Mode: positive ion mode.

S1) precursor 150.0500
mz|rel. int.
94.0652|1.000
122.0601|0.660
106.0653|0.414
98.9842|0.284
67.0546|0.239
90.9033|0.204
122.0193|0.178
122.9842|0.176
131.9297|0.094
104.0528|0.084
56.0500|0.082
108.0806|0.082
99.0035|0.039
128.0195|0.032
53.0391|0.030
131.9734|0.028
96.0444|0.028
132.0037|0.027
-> Precursor loses C2H4 to 122.0193. No formula scored well. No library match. Retention time: 0.4 min.

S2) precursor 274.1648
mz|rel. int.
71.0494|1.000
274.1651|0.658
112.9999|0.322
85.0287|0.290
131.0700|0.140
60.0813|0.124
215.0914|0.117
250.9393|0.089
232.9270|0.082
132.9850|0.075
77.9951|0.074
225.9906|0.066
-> The ion is C13H24NO5+. A better scan would help confirm this. Retention time: 0.6 min.
Peak assignments: 60.0813 C3H10N+ | 71.0494 C4H7O+ | 85.0287 C4H5O2+ | 131.0700 C6H11O3+ | 215.0914 C10H15O5+ loss of C3H9N | 274.1651 precursor

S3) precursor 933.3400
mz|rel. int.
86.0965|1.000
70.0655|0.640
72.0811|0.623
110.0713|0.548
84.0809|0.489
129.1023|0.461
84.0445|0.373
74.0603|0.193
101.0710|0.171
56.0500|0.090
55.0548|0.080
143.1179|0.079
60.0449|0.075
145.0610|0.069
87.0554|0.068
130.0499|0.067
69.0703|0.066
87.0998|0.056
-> Fragments with one fitting formula: 145.0610 C5H9N2O3+, 143.1179 C7H15N2O+, 130.0499 C5H8NO3+, 129.1023 C6H13N2O+, 110.0713 C5H8N3+, 101.0710 C4H9N2O+, 87.0554 C3H7N2O+, 86.0965 C5H12N+, 84.0809 C5H10N+, 84.0445 C4H6NO+, 74.0603 C3H8NO+, 72.0811 C4H10N+, 70.0655 C4H8N+, 69.0703 C5H9+, 60.0449 C2H6NO+, 56.0500 C3H6N+, 55.0548 C4H7+. Often a marker: 110.0713 (histidine immonium), 86.0965 (leucine or isoleucine immonium), 84.0809 (lysine or pipecolate immonium); isomers are possible. No formula scored well. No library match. Retention time: 3.4 min.

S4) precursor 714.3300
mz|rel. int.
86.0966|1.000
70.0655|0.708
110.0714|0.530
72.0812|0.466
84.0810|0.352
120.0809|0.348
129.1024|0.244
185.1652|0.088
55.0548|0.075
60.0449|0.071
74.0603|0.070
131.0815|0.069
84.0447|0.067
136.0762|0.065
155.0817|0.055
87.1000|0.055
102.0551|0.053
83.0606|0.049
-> Fragments with one fitting formula: 155.0817 C7H11N2O2+, 136.0762 C8H10NO+, 131.0815 C5H11N2O2+, 129.1024 C6H13N2O+, 120.0809 C8H10N+, 110.0714 C5H8N3+, 102.0551 C4H8NO2+, 86.0966 C5H12N+, 84.0810 C5H10N+, 84.0447 C4H6NO+, 74.0603 C3H8NO+, 72.0812 C4H10N+, 70.0655 C4H8N+, 60.0449 C2H6NO+, 55.0548 C4H7+. Often a marker: 120.0809 (phenylalanine immonium), 110.0714 (histidine immonium), 86.0966 (leucine or isoleucine immonium); isomers are possible. No formula scored well. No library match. Retention time: 4.5 min.

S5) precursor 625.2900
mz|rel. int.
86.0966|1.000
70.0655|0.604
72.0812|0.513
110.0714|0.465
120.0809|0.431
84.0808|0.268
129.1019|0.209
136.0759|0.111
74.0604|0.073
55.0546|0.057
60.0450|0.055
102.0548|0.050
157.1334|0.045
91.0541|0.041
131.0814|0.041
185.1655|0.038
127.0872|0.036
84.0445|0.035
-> Fragments with one fitting formula: 136.0759 C8H10NO+, 120.0809 C8H10N+, 110.0714 C5H8N3+, 102.0548 C4H8NO2+, 86.0966 C5H12N+, 84.0808 C5H10N+, 74.0604 C3H8NO+, 72.0812 C4H10N+, 70.0655 C4H8N+, 60.0450 C2H6NO+, 55.0546 C4H7+. Often a marker: 120.0809 (phenylalanine immonium), 110.0714 (histidine immonium), 86.0966 (leucine or isoleucine immonium); isomers are possible. No formula scored well. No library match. Retention time: 4.5 min.

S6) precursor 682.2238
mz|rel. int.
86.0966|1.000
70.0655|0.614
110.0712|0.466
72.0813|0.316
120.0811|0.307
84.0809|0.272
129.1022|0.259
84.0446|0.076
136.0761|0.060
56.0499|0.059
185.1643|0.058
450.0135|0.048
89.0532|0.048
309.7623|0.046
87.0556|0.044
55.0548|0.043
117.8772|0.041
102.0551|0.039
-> Fragments with one fitting formula: 136.0761 C8H10NO+, 129.1022 C6H13N2O+, 120.0811 C8H10N+, 110.0712 C5H8N3+, 86.0966 C5H12N+, 84.0809 C5H10N+, 84.0446 C4H6NO+, 72.0813 C4H10N+, 70.0655 C4H8N+, 56.0499 C3H6N+. Often a marker: 120.0811 (phenylalanine immonium), 110.0712 (histidine immonium), 86.0966 (leucine or isoleucine immonium); isomers are possible. Formula candidates: C33H36N3O13+, score 0.15. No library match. Retention time: 4.5 min.

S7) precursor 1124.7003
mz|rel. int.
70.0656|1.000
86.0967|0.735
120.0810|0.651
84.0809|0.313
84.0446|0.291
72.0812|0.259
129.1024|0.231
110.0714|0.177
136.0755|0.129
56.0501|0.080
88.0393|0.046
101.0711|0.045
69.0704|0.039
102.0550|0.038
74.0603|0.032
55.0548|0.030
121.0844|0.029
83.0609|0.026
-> Fragments with one fitting formula: 136.0755 C8H10NO+, 129.1024 C6H13N2O+, 120.0810 C8H10N+, 110.0714 C5H8N3+, 86.0967 C5H12N+, 84.0809 C5H10N+, 84.0446 C4H6NO+, 72.0812 C4H10N+, 70.0656 C4H8N+, 56.0501 C3H6N+. Often a marker: 120.0810 (phenylalanine immonium), 110.0714 (histidine immonium), 86.0967 (leucine or isoleucine immonium); isomers are possible. No formula scored well. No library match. Retention time: 4.6 min.

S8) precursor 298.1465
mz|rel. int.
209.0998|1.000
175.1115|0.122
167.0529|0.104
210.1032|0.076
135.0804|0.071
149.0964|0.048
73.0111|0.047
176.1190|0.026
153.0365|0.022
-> Tentative composition C15H24NO3S+. Retention time: 4.7 min.
Peak assignments: 73.0111 C3H5S+ | 135.0804 C9H11O+ | 149.0964 C10H13O+ | 167.0529 C9H11OS+ | 175.1115 C12H15O+ | 209.0998 C12H17OS+ loss of C3H7NO2

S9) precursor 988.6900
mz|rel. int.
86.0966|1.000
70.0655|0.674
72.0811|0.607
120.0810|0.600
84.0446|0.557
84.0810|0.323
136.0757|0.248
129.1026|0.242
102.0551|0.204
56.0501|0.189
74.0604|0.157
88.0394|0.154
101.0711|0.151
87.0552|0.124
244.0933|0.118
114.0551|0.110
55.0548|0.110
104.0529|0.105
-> Fragments with one fitting formula: 136.0757 C8H10NO+, 129.1026 C6H13N2O+, 120.0810 C8H10N+, 114.0551 C5H8NO2+, 102.0551 C4H8NO2+, 101.0711 C4H9N2O+, 88.0394 C3H6NO2+, 87.0552 C3H7N2O+, 86.0966 C5H12N+, 84.0810 C5H10N+, 84.0446 C4H6NO+, 74.0604 C3H8NO+, 72.0811 C4H10N+, 70.0655 C4H8N+, 56.0501 C3H6N+, 55.0548 C4H7+. Often a marker: 136.0757 (tyrosine immonium), 120.0810 (phenylalanine immonium), 86.0966 (leucine or isoleucine immonium); isomers are possible. No formula scored well. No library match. Retention time: 4.8 min.

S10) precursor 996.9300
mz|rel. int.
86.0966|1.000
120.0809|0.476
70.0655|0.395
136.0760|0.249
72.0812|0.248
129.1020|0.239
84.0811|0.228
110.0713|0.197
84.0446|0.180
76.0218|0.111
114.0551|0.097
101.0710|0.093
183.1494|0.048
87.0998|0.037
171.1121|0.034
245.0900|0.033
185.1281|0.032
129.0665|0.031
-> Fragments with one fitting formula: 136.0760 C8H10NO+, 129.1020 C6H13N2O+, 120.0809 C8H10N+, 114.0551 C5H8NO2+, 110.0713 C5H8N3+, 101.0710 C4H9N2O+, 86.0966 C5H12N+, 84.0811 C5H10N+, 84.0446 C4H6NO+, 72.0812 C4H10N+, 70.0655 C4H8N+. Often a marker: 136.0760 (tyrosine immonium), 120.0809 (phenylalanine immonium), 110.0713 (histidine immonium); isomers are possible. No formula scored well. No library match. Retention time: 5.2 min.

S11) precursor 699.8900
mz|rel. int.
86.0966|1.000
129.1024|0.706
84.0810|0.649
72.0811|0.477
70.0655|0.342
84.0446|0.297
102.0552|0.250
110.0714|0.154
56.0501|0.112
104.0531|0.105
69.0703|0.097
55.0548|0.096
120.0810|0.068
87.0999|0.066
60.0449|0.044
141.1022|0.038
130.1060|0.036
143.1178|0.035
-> Fragments with one fitting formula: 129.1024 C6H13N2O+, 120.0810 C8H10N+, 110.0714 C5H8N3+, 102.0552 C4H8NO2+, 86.0966 C5H12N+, 84.0810 C5H10N+, 84.0446 C4H6NO+, 72.0811 C4H10N+, 70.0655 C4H8N+, 69.0703 C5H9+, 56.0501 C3H6N+, 55.0548 C4H7+. Often a marker: 110.0714 (histidine immonium), 86.0966 (leucine or isoleucine immonium), 84.0810 (lysine or pipecolate immonium); isomers are possible. No formula scored well. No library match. Retention time: 5.3 min.

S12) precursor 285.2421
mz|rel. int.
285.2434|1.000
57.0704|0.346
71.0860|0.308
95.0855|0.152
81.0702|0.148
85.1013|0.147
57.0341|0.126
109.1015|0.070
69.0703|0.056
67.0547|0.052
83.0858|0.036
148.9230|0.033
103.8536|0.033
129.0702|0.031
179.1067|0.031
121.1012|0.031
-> Ion C17H33O3+, likely [M+H-H2O]+ of C17H34O4; structure open. Class: Glycerolipids. Retention time: 5.7 min.
Peak assignments: 57.0341 C3H5O+ | 57.0704 C4H9+ | 67.0547 C5H7+ | 69.0703 C5H9+ | 71.0860 C5H11+ | 81.0702 C6H9+ | 83.0858 C6H11+ | 85.1013 C6H13+ | 95.0855 C7H11+ | 109.1015 C8H13+ | 121.1012 C9H13+ | 285.2434 precursor

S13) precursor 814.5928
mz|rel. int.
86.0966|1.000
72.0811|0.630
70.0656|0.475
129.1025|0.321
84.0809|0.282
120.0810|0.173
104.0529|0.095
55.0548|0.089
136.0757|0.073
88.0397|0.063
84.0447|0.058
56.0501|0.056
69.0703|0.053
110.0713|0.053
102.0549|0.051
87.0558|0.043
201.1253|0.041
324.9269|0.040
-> Fragments with one fitting formula: 136.0757 C8H10NO+, 129.1025 C6H13N2O+, 120.0810 C8H10N+, 110.0713 C5H8N3+, 102.0549 C4H8NO2+, 88.0397 C3H6NO2+, 86.0966 C5H12N+, 84.0809 C5H10N+, 84.0447 C4H6NO+, 72.0811 C4H10N+, 70.0656 C4H8N+, 69.0703 C5H9+, 56.0501 C3H6N+, 55.0548 C4H7+. Often a marker: 120.0810 (phenylalanine immonium), 86.0966 (leucine or isoleucine immonium), 84.0809 (lysine or pipecolate immonium); isomers are possible. No formula scored well. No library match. Retention time: 5.9 min.

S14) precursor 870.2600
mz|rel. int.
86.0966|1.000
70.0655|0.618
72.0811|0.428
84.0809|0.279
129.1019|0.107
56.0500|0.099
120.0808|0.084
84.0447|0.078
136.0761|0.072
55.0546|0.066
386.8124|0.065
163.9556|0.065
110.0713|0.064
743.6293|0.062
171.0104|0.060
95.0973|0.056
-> Fragments with one fitting formula: 136.0761 C8H10NO+, 120.0808 C8H10N+, 110.0713 C5H8N3+, 86.0966 C5H12N+, 84.0809 C5H10N+, 84.0447 C4H6NO+, 72.0811 C4H10N+, 70.0655 C4H8N+, 56.0500 C3H6N+, 55.0546 C4H7+. Often a marker: 86.0966 (leucine or isoleucine immonium), 84.0809 (lysine or pipecolate immonium), 70.0655 (proline immonium); isomers are possible. No formula scored well. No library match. Retention time: 5.9 min.

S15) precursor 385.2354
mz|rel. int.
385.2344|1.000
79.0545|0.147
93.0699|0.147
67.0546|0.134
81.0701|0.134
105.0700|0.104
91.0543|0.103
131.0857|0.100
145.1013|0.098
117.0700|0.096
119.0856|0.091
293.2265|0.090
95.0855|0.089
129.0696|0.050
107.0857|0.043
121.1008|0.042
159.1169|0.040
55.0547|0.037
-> Tentative composition C22H34NaO4+. Retention time: 6.2 min.
Peak assignments: 55.0547 C4H7+ | 67.0546 C5H7+ | 79.0545 C6H7+ | 81.0701 C6H9+ | 91.0543 C7H7+ | 93.0699 C7H9+ | 95.0855 C7H11+ | 105.0700 C8H9+ | 107.0857 C8H11+ | 117.0700 C9H9+ | 119.0856 C9H11+ | 121.1008 C9H13+ | 129.0696 C10H9+ | 131.0857 C10H11+ | 145.1013 C11H13+ | 159.1169 C12H15+ | 293.2265 C22H29+ loss of H5NaO4 | 385.2344 precursor

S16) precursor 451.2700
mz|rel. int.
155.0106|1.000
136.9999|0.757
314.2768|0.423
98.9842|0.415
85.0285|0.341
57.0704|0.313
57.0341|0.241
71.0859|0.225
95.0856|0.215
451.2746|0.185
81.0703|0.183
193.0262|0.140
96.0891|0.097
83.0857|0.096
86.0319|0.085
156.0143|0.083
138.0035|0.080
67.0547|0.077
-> Fragments with one fitting formula: 95.0856 C7H11+, 85.0285 C4H5O2+, 83.0857 C6H11+, 81.0703 C6H9+, 71.0859 C5H11+, 67.0547 C5H7+, 57.0704 C4H9+, 57.0341 C3H5O+. No formula scored well. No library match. Retention time: 6.5 min.

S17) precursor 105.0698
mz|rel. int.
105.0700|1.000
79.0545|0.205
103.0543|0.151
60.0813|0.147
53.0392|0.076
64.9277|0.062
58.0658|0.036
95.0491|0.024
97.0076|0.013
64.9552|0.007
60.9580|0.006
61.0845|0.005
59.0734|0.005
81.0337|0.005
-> The ion is C8H9+. Retention time: 6.6 min.

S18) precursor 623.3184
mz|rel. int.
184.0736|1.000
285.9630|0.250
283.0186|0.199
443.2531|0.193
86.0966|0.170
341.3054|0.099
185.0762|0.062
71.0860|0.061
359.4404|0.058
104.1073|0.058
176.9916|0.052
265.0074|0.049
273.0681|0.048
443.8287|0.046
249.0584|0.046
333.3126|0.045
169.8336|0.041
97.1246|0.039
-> Fragments with one fitting formula: 104.1073 C5H14NO+, 86.0966 C5H12N+, 71.0860 C5H11+. No formula scored well. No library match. Retention time: 6.7 min.

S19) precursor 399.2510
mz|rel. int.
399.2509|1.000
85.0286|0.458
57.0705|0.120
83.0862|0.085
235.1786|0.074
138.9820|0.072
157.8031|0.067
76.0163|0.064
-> Ion C23H36NaO4+, likely [M+Na]+ of C23H36O4; structure open. Retention time: 7.0 min.
Peak assignments: 57.0705 C4H9+ | 83.0862 C6H11+ | 85.0286 C4H5O2+ | 399.2509 precursor

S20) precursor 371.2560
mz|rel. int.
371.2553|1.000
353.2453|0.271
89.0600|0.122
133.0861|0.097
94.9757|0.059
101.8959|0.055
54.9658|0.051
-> Tentative composition C22H36NaO3+. A better scan would help confirm this. Retention time: 7.0 min.
Peak assignments: 353.2453 C22H34NaO2+ loss of H2O | 371.2553 precursor

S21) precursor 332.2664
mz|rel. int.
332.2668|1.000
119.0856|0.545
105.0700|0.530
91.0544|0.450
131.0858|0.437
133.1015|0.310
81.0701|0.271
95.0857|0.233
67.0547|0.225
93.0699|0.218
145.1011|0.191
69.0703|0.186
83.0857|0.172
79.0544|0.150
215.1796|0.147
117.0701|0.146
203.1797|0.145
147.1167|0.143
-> Tentative composition C22H35O2+. The selected precursor is its M+1 isotope peak. Retention time: 7.0 min.

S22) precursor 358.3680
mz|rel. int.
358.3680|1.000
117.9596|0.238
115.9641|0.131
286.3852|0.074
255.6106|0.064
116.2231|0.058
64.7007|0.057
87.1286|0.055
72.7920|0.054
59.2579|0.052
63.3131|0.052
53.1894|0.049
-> The ion is C22H48NO2+. A better scan would help confirm this. Retention time: 7.1 min.

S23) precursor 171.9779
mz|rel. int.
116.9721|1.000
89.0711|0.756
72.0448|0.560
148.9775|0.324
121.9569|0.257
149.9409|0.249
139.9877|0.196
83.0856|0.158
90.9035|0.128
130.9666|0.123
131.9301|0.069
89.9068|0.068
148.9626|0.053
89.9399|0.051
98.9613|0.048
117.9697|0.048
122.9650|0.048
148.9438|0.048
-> No formula scored well. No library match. Retention time: 7.5 min.

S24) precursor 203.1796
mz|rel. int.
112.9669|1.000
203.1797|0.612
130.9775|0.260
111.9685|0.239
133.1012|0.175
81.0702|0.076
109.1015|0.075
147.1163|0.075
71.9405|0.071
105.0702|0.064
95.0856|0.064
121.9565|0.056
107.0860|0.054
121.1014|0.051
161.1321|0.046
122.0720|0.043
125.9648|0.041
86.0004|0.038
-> The ion is C15H23+. A better scan would help confirm this. Much of the strong signal is not assigned to this ion. Retention time: 7.9 min.

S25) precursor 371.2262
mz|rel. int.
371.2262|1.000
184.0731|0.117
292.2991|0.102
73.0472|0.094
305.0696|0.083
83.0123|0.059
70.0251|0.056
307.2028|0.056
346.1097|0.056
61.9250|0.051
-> Likely siloxane background ion. A better scan would help confirm this. Retention time: 8.3 min.

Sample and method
Organism or sample type: Mus musculus
MS platform: Q Exactive
Preparation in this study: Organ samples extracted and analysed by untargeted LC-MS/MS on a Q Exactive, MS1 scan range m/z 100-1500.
Sample: material: lung; sex: female
Dataset: ABX 3D Mouse Plates 22-28
Tags: 3DMouse
